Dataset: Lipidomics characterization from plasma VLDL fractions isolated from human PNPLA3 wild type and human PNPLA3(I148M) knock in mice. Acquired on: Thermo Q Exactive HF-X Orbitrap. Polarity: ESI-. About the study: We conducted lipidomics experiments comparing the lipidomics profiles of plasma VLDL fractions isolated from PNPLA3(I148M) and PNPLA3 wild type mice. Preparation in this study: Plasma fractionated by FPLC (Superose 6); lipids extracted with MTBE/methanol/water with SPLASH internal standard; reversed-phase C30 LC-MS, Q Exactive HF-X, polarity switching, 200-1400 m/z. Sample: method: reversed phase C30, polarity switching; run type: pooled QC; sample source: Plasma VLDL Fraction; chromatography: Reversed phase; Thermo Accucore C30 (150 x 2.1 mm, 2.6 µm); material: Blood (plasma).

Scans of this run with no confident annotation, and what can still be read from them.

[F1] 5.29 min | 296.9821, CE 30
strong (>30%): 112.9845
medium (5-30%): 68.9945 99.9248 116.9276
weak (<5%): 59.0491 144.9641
Likely inorganic or metal-containing ion.

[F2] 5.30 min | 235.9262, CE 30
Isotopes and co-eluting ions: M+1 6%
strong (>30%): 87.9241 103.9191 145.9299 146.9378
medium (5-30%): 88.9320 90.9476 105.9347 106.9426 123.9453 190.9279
Likely inorganic or metal-containing ion.

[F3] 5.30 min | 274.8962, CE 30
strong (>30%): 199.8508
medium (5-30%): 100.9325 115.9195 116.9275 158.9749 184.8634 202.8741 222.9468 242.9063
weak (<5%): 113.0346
Likely inorganic or metal-containing ion.

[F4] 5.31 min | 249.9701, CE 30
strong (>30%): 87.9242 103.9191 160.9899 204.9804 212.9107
Likely inorganic or metal-containing ion. The spectrum may be mixed.

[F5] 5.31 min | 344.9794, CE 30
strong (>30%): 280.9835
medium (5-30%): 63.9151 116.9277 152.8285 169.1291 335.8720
Likely inorganic or metal-containing ion.

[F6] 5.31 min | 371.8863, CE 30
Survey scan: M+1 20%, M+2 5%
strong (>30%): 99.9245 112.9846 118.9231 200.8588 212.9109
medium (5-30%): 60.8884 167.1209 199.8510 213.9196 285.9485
Likely inorganic or metal-containing ion.

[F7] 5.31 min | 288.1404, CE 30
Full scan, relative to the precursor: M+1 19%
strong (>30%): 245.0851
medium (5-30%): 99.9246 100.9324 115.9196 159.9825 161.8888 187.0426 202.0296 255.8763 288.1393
Formula candidates: C20H18NO- (score 0.34, explains 33%). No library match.

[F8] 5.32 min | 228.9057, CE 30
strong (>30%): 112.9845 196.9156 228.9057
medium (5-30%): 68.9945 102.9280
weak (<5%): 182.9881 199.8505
Likely inorganic or metal-containing ion.
